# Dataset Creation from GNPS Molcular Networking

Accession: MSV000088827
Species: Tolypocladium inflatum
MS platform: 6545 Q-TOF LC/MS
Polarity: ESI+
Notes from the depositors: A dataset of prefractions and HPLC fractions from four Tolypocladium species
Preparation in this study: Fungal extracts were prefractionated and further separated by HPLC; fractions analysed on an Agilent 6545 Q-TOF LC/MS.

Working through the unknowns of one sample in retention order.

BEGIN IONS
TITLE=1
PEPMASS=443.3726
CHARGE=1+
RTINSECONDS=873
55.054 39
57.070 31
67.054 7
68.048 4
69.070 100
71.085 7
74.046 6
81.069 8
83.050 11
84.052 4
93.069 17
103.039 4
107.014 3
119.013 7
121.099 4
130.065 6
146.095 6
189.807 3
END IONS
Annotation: C26H51O5+; most likely C26H50O5 as [M+H]+. No structure assigned. A better scan would help confirm this.
Possible structures for C26H50O5 [M+H]+ (probability): 0.04 CCCCCCCCOC(=O)CCCCCCCCC(=O)OCCCCCCCCO (in silico) | 0.03 10-(16-hydroxyhexadecoxy)-10-oxodecanoic acid, O=C(O)CCCCCCCCC(=O)OCCCCCCCCCCCCCCCCO | 0.03 (12-ethoxy-12-oxododecyl) 12-hydroxydodecanoate, CCOC(=O)CCCCCCCCCCCOC(=O)CCCCCCCCCCCO | 0.90 something else

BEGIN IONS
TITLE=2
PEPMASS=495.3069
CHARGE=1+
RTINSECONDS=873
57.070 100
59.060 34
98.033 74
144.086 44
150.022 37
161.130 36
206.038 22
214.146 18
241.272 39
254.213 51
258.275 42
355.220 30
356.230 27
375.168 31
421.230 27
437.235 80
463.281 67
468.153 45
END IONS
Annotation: Precursor loses CH4O to 463.281. By mass alone: 59.060 C2H7N2+, 57.070 C4H9+.

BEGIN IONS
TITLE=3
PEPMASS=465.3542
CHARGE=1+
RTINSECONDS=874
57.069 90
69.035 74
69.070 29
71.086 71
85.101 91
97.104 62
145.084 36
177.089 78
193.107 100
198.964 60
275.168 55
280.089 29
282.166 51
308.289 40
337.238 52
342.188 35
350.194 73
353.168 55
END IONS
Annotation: Best ion formula, uncertain: C26H50NaO5+. This ion alone may not settle the call. Some main peaks are unassigned, so the spectrum may be mixed.

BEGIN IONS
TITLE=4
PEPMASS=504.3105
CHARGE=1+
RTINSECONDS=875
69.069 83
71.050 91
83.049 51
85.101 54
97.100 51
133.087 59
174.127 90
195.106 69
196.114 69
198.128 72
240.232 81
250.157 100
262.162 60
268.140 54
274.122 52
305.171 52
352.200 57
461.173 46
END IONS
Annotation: By mass alone: 174.127 C12H16N+, 133.087 C6H13O3+, 85.101 C6H13+.

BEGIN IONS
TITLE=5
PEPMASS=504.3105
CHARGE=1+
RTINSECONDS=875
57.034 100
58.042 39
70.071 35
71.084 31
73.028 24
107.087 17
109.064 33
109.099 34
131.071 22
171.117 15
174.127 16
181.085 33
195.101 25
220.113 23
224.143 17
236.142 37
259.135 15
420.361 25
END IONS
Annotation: By mass alone: 171.117 C13H15+, 57.034 C3H5O+.

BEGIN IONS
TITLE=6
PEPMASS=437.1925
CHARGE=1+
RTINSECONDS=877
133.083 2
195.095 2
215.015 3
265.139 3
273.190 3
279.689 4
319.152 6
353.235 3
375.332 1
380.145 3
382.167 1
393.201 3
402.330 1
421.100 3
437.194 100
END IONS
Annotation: Best ion formula, uncertain: C24H30NaO6+. A better scan would help confirm this.

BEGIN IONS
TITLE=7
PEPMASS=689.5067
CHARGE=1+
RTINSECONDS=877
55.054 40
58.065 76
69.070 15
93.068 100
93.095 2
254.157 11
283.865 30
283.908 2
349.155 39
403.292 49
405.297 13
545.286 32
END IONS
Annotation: By mass alone: 69.070 C5H9+, 58.065 C3H8N+, 55.054 C4H7+.

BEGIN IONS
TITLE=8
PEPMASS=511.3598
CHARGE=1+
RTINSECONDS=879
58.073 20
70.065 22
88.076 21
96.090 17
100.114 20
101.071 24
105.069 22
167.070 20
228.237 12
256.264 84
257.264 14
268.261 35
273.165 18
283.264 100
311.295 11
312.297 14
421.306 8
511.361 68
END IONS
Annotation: By mass alone: 101.071 C4H9N2O+, 88.076 C4H10NO+, 70.065 C4H8N+.
